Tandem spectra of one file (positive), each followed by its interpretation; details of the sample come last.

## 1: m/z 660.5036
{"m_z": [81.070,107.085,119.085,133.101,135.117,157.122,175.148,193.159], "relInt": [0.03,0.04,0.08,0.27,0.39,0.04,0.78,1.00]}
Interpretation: Ranked ion formulas (unconfirmed): C36H70NO9+ (78% of fragment height). Assuming C36H70NO9+: fragments: 193.159 C13H21O+, 175.148 C13H19+, 157.122 C9H17O2+, 135.117 C10H15+, 133.101 C10H13+, 119.085 C9H11+, 107.085 C8H11+. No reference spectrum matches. RT = 1235 s

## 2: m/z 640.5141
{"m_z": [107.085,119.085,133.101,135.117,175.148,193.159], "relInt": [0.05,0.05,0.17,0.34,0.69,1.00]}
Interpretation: Ranked ion formulas (unconfirmed): C37H70NO7+ (59% of fragment height). Assuming C37H70NO7+: fragment formulas: 193.159 C13H21O+, 175.148 C13H19+, 135.117 C10H15+, 133.101 C10H13+, 119.085 C9H11+, 107.085 C8H11+. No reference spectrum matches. RT = 1235 s

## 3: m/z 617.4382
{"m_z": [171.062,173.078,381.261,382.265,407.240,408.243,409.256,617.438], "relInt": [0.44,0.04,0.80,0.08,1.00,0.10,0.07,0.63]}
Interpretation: Ranked ion formulas (unconfirmed): C35H62NaO7+ (81% of fragment height). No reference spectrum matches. RT = 1236 s

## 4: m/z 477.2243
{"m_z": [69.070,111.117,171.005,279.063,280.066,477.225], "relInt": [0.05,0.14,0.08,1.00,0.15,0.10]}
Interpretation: [M+Na]+ of C27H34O6; a weak lead is CC(C)C(=O)OCC(C)(C)C(OC(=O)c1ccccc1C(=O)OCc1ccccc1)C(C)C or something close to it. RT = 1237 s.
Ranked candidates for C27H34O6 [M+Na]+: 56% CC(C)C(=O)OCC(C)(C)C(OC(=O)c1ccccc1C(=O)OCc1ccccc1)C(C)C | 8% CCCC(=O)OCC(C)(C)C(OC(=O)c1ccccc1C(=O)OCc1ccccc1)C(C)C | 3% CC(C)C(=O)OC(C(C)C)C(C)(C)COC(=O)c1ccccc1C(=O)OCc1ccccc1 (in silico) | 33% none of these
Peak formulas, by exact mass: 477.225 precursor | 279.063 C15H12NaO4+ (loss of C12H22O2) | 111.117 C8H15+ | 69.070 C5H9+

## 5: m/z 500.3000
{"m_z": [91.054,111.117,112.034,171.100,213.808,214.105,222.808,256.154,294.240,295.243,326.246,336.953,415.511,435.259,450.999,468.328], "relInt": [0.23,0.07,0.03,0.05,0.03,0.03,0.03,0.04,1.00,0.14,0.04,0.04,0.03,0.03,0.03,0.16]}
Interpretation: The ion is C29H42NO6+. This scan alone may not settle the call. RT = 1238 s

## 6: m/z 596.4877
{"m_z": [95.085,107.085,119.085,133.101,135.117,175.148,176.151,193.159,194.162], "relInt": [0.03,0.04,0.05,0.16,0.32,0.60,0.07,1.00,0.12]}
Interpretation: Ion C35H66NO6+, likely [M+NH4]+ of C35H62O6; structure open. RT = 1241 s.
Peak formulas, by exact mass: 193.159 C13H21O+ | 175.148 C13H19+ | 135.117 C10H15+ | 133.101 C10H13+ | 119.085 C9H11+

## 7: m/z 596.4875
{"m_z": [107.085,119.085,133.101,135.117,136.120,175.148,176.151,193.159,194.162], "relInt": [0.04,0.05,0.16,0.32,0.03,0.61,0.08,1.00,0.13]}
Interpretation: Ion C35H66NO6+, likely [M+NH4]+ of C35H62O6; structure open. RT = 1242 s.
Peak formulas, by exact mass: 193.159 C13H21O+ | 175.148 C13H19+ | 135.117 C10H15+ | 133.101 C10H13+ | 119.085 C9H11+ | 107.085 C8H11+

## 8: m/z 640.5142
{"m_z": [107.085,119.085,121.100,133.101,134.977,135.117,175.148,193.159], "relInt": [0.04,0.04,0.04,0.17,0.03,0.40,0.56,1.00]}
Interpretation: Ranked ion formulas (unconfirmed): C37H70NO7+ (57% of fragment height). Assuming C37H70NO7+: main product ions: 193.159 C13H21O+, 175.148 C13H19+, 135.117 C10H15+, 133.101 C10H13+, 119.085 C9H11+. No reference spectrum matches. RT = 1244 s

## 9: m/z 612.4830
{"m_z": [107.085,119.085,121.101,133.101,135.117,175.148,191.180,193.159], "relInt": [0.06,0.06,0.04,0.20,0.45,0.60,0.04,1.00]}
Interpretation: Tentative composition C35H66NO7+. RT = 1245 s.
Peak formulas, by exact mass: 193.159 C13H21O+ | 191.180 C14H23+ | 175.148 C13H19+ | 135.117 C10H15+ | 133.101 C10H13+ | 119.085 C9H11+ | 107.085 C8H11+

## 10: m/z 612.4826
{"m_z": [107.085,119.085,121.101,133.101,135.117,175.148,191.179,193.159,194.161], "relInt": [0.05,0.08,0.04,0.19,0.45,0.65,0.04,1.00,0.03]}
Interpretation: Tentative composition C35H66NO7+. RT = 1246 s.
Peak formulas, by exact mass: 193.159 C13H21O+ | 175.148 C13H19+ | 135.117 C10H15+ | 133.101 C10H13+ | 121.101 C9H13+ | 119.085 C9H11+ | 107.085 C8H11+

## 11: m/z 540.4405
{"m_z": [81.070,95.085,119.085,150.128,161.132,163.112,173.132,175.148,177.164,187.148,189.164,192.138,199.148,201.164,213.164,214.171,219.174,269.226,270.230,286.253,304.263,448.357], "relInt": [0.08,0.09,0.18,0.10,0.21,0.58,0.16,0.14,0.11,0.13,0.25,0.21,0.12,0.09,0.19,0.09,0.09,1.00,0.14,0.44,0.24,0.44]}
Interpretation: Ranked ion formulas (unconfirmed): C35H58NO3+ (89% of fragment height). Assuming C35H58NO3+: fragments: 304.263 C20H34NO+, 286.253 C20H32N+, 269.226 C20H29+, 219.174 C15H23O+, 213.164 C16H21+, 201.164 C15H21+, 199.148 C15H19+, 192.138 C12H18NO+, 189.164 C14H21+, 187.148 C14H19+, 177.164 C13H21+, 175.148 C13H19+, 173.132 C13H17+, 163.112 C11H15O+, 161.132 C12H17+, 150.128 C10H16N+, 119.085 C9H11+, 95.085 C7H11+, 81.070 C6H9+. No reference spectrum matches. RT = 1246 s

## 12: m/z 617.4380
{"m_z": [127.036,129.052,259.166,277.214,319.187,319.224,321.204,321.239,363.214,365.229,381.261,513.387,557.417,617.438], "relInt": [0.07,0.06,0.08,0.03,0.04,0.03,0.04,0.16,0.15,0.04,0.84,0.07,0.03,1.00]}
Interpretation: Tentative composition C35H62NaO7+. RT = 1247 s.
Peak formulas, by exact mass: 617.438 precursor | 381.261 C20H38NaO5+ | 365.229 C19H34NaO5+ | 363.214 C19H32NaO5+ | 321.239 C18H34NaO3+ | 321.204 C17H30NaO4+ | 319.187 C17H28NaO4+ | 259.166 C15H24NaO2+ | 129.052 C4H10NaO3+ | 127.036 C4H8NaO3+

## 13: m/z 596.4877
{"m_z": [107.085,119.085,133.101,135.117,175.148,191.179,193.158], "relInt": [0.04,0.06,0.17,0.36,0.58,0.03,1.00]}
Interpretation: Ion C35H66NO6+, likely [M+NH4]+ of C35H62O6; structure open. RT = 1251 s.
Peak formulas, by exact mass: 193.158 C13H21O+ | 175.148 C13H19+ | 135.117 C10H15+ | 133.101 C10H13+ | 119.085 C9H11+

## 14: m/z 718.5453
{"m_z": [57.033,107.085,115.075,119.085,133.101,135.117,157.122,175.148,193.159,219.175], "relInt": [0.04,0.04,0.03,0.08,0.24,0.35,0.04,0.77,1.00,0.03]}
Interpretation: Ranked ion formulas (unconfirmed): C39H76NO10+ (83% of fragment height). Assuming C39H76NO10+: assigned ions: 193.159 C13H21O+, 175.148 C13H19+, 135.117 C10H15+, 133.101 C10H13+, 119.085 C9H11+. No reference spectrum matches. RT = 1259 s

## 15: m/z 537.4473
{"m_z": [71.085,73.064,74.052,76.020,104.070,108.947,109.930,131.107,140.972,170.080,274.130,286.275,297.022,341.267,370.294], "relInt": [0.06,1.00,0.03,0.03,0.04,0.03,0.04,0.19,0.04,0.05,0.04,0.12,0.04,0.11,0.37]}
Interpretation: Small ions: 131.107 C7H15O2+, 73.064 C4H9O+, 71.085 C5H11+. No confident formula. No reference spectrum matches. RT = 1262 s

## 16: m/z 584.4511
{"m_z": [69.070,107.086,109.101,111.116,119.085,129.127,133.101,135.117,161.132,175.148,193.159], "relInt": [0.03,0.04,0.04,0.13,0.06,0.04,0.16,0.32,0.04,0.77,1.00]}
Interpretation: Ranked ion formulas (unconfirmed): C33H62NO7+ (76% of fragment height). Assuming C33H62NO7+: main product ions: 193.159 C13H21O+, 175.148 C13H19+, 161.132 C12H17+, 135.117 C10H15+, 133.101 C10H13+, 119.085 C9H11+, 111.116 C8H15+, 109.101 C8H13+. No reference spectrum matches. RT = 1265 s

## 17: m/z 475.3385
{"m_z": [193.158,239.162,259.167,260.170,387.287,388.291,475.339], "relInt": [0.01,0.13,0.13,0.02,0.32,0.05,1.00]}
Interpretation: Ion C27H48NaO5+, likely [M+Na]+ of C27H48O5; structure open. RT = 1275 s.
Peak formulas, by exact mass: 475.339 precursor | 387.287 C23H40NaO3+ (loss of C4H8O2) | 259.167 C15H24NaO2+ | 239.162 C12H24NaO3+

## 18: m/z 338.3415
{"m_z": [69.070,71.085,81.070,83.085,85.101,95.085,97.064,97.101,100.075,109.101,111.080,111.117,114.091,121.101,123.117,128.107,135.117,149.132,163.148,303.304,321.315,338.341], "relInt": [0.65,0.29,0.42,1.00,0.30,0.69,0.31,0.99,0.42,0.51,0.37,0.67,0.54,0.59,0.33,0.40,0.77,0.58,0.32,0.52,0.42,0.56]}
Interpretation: Ion C22H44NO+, likely [M+H]+ of C22H43NO; structure open. RT = 1276 s.
Peak formulas, by exact mass: 338.341 precursor | 321.315 C22H41O+ (loss of NH3) | 303.304 C22H39+ (loss of H2O + NH3) | 163.148 C12H19+ (loss of C10H25NO) | 149.132 C11H17+ (loss of C11H27NO) | 135.117 C10H15+ | 128.107 C7H14NO+ | 123.117 C9H15+ | 121.101 C9H13+ | 114.091 C6H12NO+ | 111.117 C8H15+ | 111.080 C7H11O+ | 109.101 C8H13+ | 100.075 C5H10NO+ | 97.101 C7H13+ | 97.064 C6H9O+ | 95.085 C7H11+ | 85.101 C6H13+ | 83.085 C6H11+ | 81.070 C6H9+ | 71.085 C5H11+ | 69.070 C5H9+

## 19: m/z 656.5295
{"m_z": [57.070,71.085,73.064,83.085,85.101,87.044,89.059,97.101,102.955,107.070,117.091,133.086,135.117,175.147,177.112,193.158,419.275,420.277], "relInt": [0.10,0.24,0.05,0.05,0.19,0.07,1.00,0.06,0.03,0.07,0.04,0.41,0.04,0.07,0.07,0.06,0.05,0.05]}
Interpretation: [M+NH4]+ of C34H70O10; a weak lead is CCCCCCCCCCCCCCCCOCCOCCOCCOCCOCCOCCOCCOCCOCCO or something close to it. RT = 1298 s.
Ranked candidates for C34H70O10 [M+NH4]+: 70% CCCCCCCCCCCCCCCCOCCOCCOCCOCCOCCOCCOCCOCCOCCO | 30% none of these
Peak formulas, by exact mass: 193.158 C13H21O+ | 175.147 C13H19+ | 117.091 C6H13O2+ | 107.070 C4H11O3+ | 97.101 C7H13+ | 87.044 C4H7O2+ | 85.101 C6H13+ | 83.085 C6H11+ | 73.064 C4H9O+ | 71.085 C5H11+ | 57.070 C4H9+

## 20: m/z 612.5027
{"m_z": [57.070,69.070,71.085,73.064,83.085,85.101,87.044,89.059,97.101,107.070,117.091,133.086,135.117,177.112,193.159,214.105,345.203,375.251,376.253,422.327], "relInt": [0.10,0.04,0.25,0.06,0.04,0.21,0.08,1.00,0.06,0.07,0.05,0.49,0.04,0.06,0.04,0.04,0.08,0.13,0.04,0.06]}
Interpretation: [M+NH4]+ of C32H66O9; a weak lead is CCCCCCCCCCCCCCCCOCCOCCOCCOCCOCCOCCOCCOCCO or something close to it. RT = 1300 s.
Ranked candidates for C32H66O9 [M+NH4]+: 68% CCCCCCCCCCCCCCCCOCCOCCOCCOCCOCCOCCOCCOCCO | 32% none of these
Peak formulas, by exact mass: 117.091 C6H13O2+ | 107.070 C4H11O3+ | 97.101 C7H13+ | 87.044 C4H7O2+ | 85.101 C6H13+ | 83.085 C6H11+ | 73.064 C4H9O+ | 71.085 C5H11+ | 57.070 C4H9+

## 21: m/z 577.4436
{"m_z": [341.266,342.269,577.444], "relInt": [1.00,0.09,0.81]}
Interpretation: Tentative composition C33H62NaO6+. RT = 1308 s.
Peak formulas, by exact mass: 577.444 precursor | 341.266 C18H38NaO4+

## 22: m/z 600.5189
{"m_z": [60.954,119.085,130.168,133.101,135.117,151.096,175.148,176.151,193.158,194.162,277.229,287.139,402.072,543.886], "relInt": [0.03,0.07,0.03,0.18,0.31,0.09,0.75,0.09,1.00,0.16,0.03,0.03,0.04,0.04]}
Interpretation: Ranked ion formulas (unconfirmed): C35H70NO6+ (61% of fragment height). The first would be C35H66O6 as [M+NH4]+. Assuming C35H70NO6+: peaks explained: 193.158 C13H21O+, 175.148 C13H19+, 151.096 C6H15O4+, 135.117 C10H15+, 133.101 C10H13+, 119.085 C9H11+. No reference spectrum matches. RT = 1309 s

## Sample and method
Source given for the study: environmental samples
MS platform: Q Exactive
Preparation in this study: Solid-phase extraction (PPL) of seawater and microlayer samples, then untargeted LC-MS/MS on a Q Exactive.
Extract: solid-phase extraction (PPL)
Material: filter
Setting: seaspray mesocosm
Data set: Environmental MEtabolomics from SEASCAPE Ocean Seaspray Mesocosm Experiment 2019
